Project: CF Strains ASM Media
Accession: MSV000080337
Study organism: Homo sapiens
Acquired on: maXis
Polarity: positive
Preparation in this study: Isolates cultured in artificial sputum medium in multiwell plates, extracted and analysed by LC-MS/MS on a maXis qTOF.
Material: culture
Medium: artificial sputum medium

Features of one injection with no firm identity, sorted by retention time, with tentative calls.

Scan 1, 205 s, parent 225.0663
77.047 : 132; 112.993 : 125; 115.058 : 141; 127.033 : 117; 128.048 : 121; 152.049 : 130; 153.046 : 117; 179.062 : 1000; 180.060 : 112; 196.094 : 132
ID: [M+H]+ of C13H8N2O2; a weak lead is phenazine-1-carboxylic acid, O=C(O)c1cccc2nc3ccccc3nc12 or something close to it.
Possible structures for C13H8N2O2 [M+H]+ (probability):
- phenazine-1-carboxylic acid, O=C(O)c1cccc2nc3ccccc3nc12: 0.47
- other: 0.53
Peak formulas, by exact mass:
- m/z 152.049 C11H6N+ (loss of C2H3NO2)
- m/z 179.062 C12H7N2+ (loss of CH2O2)

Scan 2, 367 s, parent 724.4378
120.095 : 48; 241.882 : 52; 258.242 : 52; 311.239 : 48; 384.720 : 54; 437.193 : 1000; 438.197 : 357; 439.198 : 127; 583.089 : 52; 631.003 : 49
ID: Tentative formulas, best first: C35H67NO12P+, score 0.11.

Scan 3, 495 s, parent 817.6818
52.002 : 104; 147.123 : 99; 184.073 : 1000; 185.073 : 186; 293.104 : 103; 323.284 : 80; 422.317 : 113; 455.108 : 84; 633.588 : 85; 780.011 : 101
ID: Tentatively the lipid PC O-38:2 (C46H90NO7P, [M+NH4]+).
Peak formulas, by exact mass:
- m/z 184.073 C5H15NO4P+
- m/z 633.588 C40H77N2O3+
